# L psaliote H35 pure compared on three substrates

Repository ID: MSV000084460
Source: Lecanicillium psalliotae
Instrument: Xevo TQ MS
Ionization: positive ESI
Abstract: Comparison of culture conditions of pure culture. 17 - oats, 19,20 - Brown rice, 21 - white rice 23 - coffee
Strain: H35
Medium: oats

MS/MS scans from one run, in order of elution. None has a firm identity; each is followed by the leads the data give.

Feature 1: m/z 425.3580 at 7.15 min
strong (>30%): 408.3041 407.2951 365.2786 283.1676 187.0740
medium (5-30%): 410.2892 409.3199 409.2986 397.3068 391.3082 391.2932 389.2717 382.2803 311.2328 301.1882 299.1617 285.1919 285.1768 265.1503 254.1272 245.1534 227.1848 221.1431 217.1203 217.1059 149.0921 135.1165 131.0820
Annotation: Fragments with one fitting formula: 149.0921 C5H13N2O3+, 135.1165 C10H15+, 131.0820 C5H11N2O2+. No confident formula. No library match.

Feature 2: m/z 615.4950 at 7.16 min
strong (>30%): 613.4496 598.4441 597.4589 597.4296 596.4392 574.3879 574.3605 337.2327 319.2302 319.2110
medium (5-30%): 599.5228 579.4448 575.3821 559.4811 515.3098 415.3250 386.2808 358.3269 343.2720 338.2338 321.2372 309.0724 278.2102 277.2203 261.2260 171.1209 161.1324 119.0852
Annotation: Fragments with one fitting formula: 161.1324 C12H17+, 119.0852 C9H11+. No confident formula. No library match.

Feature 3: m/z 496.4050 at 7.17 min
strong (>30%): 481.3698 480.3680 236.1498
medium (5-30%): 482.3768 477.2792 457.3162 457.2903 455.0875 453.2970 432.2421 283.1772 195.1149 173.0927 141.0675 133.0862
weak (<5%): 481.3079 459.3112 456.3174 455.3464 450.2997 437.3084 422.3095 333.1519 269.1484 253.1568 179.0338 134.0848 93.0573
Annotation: Fragments with one fitting formula: 173.0927 C7H13N2O3+, 133.0862 C6H13O3+. Commonly read as 133.0862 (polyethylene glycol unit), though other structures fit. No confident formula. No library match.

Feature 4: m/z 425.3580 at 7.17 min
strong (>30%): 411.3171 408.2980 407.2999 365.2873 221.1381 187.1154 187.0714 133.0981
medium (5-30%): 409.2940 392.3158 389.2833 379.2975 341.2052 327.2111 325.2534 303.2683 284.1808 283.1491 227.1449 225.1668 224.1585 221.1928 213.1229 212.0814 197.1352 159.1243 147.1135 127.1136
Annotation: Fragments with one fitting formula: 159.1243 C6H15N4O+, 147.1135 C6H15N2O2+. No confident formula. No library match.

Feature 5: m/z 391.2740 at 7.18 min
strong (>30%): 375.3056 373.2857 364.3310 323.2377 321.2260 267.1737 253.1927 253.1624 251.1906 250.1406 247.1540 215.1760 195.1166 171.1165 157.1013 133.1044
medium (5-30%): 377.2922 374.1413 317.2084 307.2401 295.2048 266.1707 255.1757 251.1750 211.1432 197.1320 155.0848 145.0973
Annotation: Fragments with one fitting formula: 171.1165 C13H15+, 157.1013 C12H13+, 145.0973 C6H13N2O2+. No confident formula. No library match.

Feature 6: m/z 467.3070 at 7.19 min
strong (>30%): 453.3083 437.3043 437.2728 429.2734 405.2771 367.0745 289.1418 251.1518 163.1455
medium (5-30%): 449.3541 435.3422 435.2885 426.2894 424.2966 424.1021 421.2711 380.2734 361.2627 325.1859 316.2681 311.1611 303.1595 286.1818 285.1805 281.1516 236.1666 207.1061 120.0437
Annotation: No confident formula. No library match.

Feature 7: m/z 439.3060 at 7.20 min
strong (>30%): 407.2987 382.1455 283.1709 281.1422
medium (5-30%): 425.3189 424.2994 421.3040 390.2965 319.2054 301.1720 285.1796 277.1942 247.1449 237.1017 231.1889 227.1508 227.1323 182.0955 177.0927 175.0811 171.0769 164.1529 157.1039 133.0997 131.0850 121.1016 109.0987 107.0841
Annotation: Fragments with one fitting formula: 171.0769 C7H11N2O3+, 121.1016 C9H13+. No confident formula. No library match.

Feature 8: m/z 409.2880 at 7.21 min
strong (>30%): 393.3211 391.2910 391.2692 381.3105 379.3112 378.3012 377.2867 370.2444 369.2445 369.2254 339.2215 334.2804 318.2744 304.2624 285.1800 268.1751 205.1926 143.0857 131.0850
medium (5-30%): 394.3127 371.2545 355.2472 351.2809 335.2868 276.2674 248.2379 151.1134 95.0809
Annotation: Fragments with one fitting formula: 143.0857 C11H11+. No confident formula. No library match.

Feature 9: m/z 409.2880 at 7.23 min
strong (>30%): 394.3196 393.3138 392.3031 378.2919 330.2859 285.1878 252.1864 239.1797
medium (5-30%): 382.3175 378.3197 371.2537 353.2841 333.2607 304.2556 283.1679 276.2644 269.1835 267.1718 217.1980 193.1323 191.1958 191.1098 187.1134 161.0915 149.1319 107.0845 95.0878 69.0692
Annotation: No confident formula. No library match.

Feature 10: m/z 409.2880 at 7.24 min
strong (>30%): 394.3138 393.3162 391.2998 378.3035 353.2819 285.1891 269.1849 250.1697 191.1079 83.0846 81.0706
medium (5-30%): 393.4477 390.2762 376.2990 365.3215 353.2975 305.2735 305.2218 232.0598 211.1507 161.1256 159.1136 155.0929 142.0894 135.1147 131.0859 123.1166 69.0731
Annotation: Fragments with one fitting formula: 159.1136 C7H15N2O2+, 155.0929 C6H11N4O+, 131.0859 C10H11+, 123.1166 C9H15+, 81.0706 C6H9+. No confident formula. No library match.

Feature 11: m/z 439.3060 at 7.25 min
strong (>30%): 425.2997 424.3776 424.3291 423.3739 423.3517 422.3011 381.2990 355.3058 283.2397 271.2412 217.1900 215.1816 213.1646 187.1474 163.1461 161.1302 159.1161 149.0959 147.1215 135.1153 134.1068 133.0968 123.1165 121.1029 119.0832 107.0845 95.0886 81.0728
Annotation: Tentative composition C25H43O6+. Much of the strong signal is not assigned to this ion.

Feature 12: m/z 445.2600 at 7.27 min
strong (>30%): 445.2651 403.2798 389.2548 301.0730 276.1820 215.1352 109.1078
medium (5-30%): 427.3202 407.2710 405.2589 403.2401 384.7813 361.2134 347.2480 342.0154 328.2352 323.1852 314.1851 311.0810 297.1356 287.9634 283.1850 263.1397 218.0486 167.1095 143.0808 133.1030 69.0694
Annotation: Fragments with one fitting formula: 69.0694 C5H9+. No confident formula. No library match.

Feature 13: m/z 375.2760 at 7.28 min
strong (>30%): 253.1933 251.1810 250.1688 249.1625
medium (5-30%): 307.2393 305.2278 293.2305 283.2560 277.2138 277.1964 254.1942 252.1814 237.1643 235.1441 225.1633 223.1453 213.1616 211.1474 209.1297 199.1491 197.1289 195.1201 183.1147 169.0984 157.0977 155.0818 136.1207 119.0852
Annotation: Fragments with one fitting formula: 157.0977 C7H13N2O2+, 155.0818 C7H11N2O2+, 119.0852 C9H11+. No confident formula. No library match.

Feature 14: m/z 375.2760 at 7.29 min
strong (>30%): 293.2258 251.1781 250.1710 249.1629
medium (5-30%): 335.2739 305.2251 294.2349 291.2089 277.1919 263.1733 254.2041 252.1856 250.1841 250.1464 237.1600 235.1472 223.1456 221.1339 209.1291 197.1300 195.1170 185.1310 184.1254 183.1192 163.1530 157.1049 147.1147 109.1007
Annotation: Fragments with one fitting formula: 109.1007 C8H13+. No confident formula. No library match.

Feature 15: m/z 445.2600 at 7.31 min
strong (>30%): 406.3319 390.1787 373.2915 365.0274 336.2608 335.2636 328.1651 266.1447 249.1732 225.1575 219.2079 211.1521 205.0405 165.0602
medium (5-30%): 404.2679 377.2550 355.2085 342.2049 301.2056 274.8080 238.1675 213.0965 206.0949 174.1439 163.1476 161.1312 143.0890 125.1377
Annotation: No confident formula. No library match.

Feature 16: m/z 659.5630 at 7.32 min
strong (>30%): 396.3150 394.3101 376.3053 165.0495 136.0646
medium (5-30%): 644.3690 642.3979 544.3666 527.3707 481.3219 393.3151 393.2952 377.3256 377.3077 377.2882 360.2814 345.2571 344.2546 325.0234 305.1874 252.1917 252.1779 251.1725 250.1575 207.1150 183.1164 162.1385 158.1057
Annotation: Tentative composition C42H75O5+.

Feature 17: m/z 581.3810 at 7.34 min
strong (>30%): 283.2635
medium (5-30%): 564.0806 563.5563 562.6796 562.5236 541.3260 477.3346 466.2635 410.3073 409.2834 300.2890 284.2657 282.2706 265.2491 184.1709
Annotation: Ranked ion formulas (unconfirmed): C31H53N2O8+ (score 0.09, explains 42%). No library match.

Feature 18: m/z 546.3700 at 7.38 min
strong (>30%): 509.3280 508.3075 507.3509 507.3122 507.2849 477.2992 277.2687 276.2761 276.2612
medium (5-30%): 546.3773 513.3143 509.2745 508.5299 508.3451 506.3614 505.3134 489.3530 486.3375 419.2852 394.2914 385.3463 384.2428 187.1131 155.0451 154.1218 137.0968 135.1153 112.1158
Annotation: Fragments with one fitting formula: 155.0451 C6H7N2O3+, 137.0968 C9H13O+. No confident formula. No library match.

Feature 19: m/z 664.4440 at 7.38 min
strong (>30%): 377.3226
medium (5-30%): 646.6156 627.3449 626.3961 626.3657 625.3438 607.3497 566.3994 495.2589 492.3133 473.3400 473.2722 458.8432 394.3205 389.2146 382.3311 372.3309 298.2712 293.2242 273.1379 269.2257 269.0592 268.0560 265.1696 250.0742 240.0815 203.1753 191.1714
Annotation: Tentative composition C37H62NO9+.
